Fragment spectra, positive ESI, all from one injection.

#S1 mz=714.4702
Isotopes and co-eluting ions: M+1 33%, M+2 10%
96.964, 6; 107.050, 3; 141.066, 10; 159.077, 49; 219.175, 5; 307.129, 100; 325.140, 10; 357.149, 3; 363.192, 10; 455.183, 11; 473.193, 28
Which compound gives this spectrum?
[M+NH4]+ of C40H60N2O8, probably Antioxidant 697, CC(C)(C)c1cc(CCC(=O)OCCNC(=O)C(=O)NCCOC(=O)CCc2cc(C(C)(C)C)c(O)c(C(C)(C)C)c2)cc(C(C)(C)C)c1O. Class: Carboxylic acids and derivatives. Estimated probability 0.84. Eluted at 7.1 min. CE 27.5.
Possible structures for C40H60N2O8 [M+NH4]+ (probability): Antioxidant 697, CC(C)(C)c1cc(CCC(=O)OCCNC(=O)C(=O)NCCOC(=O)CCc2cc(C(C)(C)C)c(O)c(C(C)(C)C)c2)cc(C(C)(C)C)c1O 0.84; something else 0.16
Peak assignments: 473.193 C24H29N2O8+; 363.192 C19H27N2O5+; 325.140 C15H21N2O6+; 307.129 C15H19N2O5+; 219.175 C15H23O+ (piece *Cc1cc(C(C)(C)C)c(O)c(C(C)(C)C)c1); 159.077 C6H11N2O3+; 141.066 C6H9N2O2+

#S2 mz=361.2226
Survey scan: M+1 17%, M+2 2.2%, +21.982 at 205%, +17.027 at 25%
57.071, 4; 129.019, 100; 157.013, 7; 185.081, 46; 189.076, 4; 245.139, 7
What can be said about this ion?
[M+H]+ of C18H32O7, probably Tributyl citrate, CCCCOC(=O)CC(O)(CC(=O)OCCCC)C(=O)OCCCC. Class: Carboxylic acids and derivatives. Estimated probability 0.83. Eluted at 22.4 min. CE 27.5.
Possible structures for C18H32O7 [M+H]+ (probability): Tributyl citrate, CCCCOC(=O)CC(O)(CC(=O)OCCCC)C(=O)OCCCC 0.83; tris(2-methylpropyl) 2-hydroxypropane-1,2,3-tricarboxylate, CC(C)COC(=O)CC(O)(CC(=O)OCC(C)C)C(=O)OCC(C)C 0.05; something else 0.12
Peak assignments: 245.139 C12H21O5+ (piece *C(O)(CC(=O)OCCCC)C(=O)OCCCC); 185.081 C9H13O4+; 157.013 C6H5O5+; 129.019 C5H5O4+

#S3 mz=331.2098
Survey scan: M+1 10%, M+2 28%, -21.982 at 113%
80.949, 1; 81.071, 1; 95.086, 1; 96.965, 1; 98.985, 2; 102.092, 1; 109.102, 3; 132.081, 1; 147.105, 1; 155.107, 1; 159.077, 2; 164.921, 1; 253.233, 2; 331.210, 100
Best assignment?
The ion is C15H32NaO6+. Another ion of the same compound would help confirm this. Eluted at 0.9 min. CE 27.5.

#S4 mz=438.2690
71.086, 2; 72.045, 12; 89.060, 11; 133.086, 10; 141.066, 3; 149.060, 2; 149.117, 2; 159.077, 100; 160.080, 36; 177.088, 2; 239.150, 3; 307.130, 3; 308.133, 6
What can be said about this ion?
Ion C23H37N2O6+, likely [M+H]+ of C23H36N2O6; structure open. The selected precursor is its M+1 isotope peak. Estimated probability 0.81. The spectrum may be mixed. Eluted at 1.2 min. CE 27.5.

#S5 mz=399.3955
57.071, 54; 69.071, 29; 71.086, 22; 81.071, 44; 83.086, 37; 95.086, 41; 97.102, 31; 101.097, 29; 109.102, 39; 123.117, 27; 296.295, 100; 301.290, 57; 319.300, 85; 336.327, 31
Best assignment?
Small ions: 123.117 C9H15+, 109.102 C8H13+, 101.097 C6H13O+, 97.102 C7H13+, 95.086 C7H11+, 83.086 C6H11+. Tentative formulas, best first: C24H51N2O2+, score 0.47. The spectrum may be mixed. Eluted at 3.3 min. CE 27.5.

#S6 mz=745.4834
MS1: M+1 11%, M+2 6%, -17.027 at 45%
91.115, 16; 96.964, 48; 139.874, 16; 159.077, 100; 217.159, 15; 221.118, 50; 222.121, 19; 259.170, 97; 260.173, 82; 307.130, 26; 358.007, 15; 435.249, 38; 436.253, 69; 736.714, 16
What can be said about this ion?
Small ions: 159.077 C6H11N2O3+. Eluted at 3.0 min. CE 27.5.

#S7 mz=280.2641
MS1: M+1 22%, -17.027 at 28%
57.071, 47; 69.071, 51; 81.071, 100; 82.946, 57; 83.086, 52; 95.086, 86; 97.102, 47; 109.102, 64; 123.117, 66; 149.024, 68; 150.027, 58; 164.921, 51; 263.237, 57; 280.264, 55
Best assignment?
Tentatively the lipid FA 18:2 amide (C18H33NO, [M+H]+). Estimated probability 0.51. Eluted at 2.5 min. CE 27.5.
Peak assignments: 280.264 precursor; 263.237 C18H31O+ loss of NH3; 123.117 C9H15+; 109.102 C8H13+; 97.102 C7H13+; 95.086 C7H11+; 83.086 C6H11+; 81.071 C6H9+; 69.071 C5H9+; 57.071 C4H9+

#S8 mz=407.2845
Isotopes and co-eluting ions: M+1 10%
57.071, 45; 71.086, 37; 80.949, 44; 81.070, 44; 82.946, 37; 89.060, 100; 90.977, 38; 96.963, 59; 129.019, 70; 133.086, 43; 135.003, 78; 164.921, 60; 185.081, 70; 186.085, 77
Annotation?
Tentatively CCCCCCOC(=O)C(O)(CC(=O)OCCCC)CC(=O)OCCCC or a related isomer (C20H36O7, [M+NH4]+). Class: Carboxylic acids and derivatives. The selected precursor is its M+1 isotope peak. Estimated probability 0.52. Eluted at 7.5 min. CE 27.5.

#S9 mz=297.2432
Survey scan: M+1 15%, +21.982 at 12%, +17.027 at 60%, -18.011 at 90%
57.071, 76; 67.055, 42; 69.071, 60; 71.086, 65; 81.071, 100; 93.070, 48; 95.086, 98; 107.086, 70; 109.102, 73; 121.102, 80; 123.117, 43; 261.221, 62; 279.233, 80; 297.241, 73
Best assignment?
Mass differences fit H2O to 279.233, 2 H2O to 261.221. Small ions: 123.117 C9H15+, 121.102 C9H13+, 109.102 C8H13+, 107.086 C8H11+, 95.086 C7H11+, 93.070 C7H9+. Eluted at 14.8 min. CE 27.5.

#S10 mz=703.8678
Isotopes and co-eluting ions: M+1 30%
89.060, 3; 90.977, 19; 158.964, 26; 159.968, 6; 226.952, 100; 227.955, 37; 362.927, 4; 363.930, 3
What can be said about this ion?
Tentative formulas, best first: C15H18BrCl2KNO19+, score 0.62. If right, neutral C15H18BrCl2NO19, [M+K]+. Eluted at 32.6 min. CE 27.5.

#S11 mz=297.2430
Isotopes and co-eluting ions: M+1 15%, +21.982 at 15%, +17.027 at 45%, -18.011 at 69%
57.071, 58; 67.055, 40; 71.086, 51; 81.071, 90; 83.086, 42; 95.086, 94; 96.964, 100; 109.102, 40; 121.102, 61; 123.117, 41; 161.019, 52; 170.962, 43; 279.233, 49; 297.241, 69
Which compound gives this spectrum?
Mass differences fit H2O to 279.233. Small ions: 123.117 C9H15+, 121.102 C9H13+, 109.102 C8H13+, 95.086 C7H11+. Eluted at 21.5 min. CE 27.5.

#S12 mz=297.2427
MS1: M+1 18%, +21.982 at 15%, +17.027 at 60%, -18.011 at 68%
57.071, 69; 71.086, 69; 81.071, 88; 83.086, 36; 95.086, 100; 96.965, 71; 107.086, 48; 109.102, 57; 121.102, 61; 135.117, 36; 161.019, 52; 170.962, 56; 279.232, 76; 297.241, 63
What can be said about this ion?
Mass differences fit H2O to 279.232. Small ions: 135.117 C10H15+, 121.102 C9H13+, 109.102 C8H13+, 107.086 C8H11+, 95.086 C7H11+, 83.086 C6H11+. Eluted at 20.9 min. CE 27.5.

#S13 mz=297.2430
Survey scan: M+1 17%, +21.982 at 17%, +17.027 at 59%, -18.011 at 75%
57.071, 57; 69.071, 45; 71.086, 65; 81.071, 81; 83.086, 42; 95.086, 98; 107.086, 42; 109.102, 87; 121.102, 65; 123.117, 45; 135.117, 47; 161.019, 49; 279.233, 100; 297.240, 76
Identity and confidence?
Mass differences fit H2O to 279.233. Small ions: 135.117 C10H15+, 123.117 C9H15+, 121.102 C9H13+, 109.102 C8H13+, 107.086 C8H11+, 95.086 C7H11+, 81.071 C6H9+. Eluted at 19.6 min. CE 27.5.

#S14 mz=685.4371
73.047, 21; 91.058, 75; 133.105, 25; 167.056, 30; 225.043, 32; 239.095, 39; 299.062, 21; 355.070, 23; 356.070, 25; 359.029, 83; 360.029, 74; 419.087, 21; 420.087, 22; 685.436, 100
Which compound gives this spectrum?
The ion is C42H63NaO4P+. Another ion of the same compound would help confirm this. The spectrum may be mixed. Eluted at 12.0 min. CE 27.5.

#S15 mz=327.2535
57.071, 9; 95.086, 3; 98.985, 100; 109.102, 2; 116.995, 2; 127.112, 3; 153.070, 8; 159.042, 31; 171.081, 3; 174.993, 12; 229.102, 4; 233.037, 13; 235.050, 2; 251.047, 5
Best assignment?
The ion is C19H35O4+. Possibly formed in the source. Some main peaks are unassigned, so the spectrum may be mixed. The spectrum may be mixed. Eluted at 28.6 min. CE 27.5.

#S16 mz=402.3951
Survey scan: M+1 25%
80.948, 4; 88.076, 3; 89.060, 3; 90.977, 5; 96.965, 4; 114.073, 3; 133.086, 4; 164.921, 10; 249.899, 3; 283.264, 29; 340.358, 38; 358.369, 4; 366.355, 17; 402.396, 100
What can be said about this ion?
Tentative composition C24H52NO3+. Eluted at 3.8 min. CE 27.5.

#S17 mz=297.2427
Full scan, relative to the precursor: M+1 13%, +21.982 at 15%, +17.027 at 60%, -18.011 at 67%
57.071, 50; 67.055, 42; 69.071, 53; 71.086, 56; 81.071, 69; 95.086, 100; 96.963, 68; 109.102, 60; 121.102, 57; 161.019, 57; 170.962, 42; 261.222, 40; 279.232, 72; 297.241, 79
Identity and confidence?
Mass differences fit H2O to 279.232, 2 H2O to 261.222. Small ions: 121.102 C9H13+, 109.102 C8H13+, 95.086 C7H11+. Eluted at 19.0 min. CE 27.5.

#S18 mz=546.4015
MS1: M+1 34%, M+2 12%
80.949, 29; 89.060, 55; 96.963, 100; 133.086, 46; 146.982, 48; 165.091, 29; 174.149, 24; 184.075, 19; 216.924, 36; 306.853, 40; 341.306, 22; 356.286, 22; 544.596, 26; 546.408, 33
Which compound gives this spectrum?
Tentative composition C29H56NO8+. The call may need more than this one scan. Some main peaks are unassigned, so the spectrum may be mixed. Eluted at 4.3 min. CE 27.5.

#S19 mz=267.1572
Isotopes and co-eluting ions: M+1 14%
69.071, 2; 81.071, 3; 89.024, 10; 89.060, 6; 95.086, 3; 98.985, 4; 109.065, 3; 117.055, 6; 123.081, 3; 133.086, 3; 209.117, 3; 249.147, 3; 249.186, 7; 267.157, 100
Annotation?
Tentative composition C13H24NaO4+. Another ion of the same compound would help confirm this. Estimated probability 0.65. Eluted at 0.9 min. CE 27.5.
Peak assignments: 267.157 precursor; 249.147 C13H22NaO3+ loss of H2O; 133.086 C6H13O3+; 123.081 C8H11O+; 117.055 C5H9O3+; 109.065 C7H9O+; 95.086 C7H11+; 89.060 C4H9O2+; 89.024 C3H5O3+; 81.071 C6H9+; 69.071 C5H9+

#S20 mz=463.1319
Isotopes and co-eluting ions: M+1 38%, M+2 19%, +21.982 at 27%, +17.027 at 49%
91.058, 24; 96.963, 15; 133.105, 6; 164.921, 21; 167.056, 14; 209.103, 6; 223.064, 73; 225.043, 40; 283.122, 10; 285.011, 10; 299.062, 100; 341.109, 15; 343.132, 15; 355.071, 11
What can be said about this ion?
Tentative composition C23H22F3N2O3S+. Estimated probability 0.78. Eluted at 3.2 min. CE 27.5.
Peak assignments: 355.071 C19H10F3N2O2+; 343.132 C21H18F3O+; 341.109 C22H14FN2O+; 299.062 C16H13NO3S+•; 133.105 C7H17S+; 91.058 C4H11S+

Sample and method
Organism: Homo sapiens
Mass spectrometer: Thermo Q Exactive Orbitrap
Study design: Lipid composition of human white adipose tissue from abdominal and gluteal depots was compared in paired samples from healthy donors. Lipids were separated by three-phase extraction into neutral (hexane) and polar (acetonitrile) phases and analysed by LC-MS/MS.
Clinical group: healthy
Material: adipose tissue
Extract: acetonitrile phase (polar lipids)
Run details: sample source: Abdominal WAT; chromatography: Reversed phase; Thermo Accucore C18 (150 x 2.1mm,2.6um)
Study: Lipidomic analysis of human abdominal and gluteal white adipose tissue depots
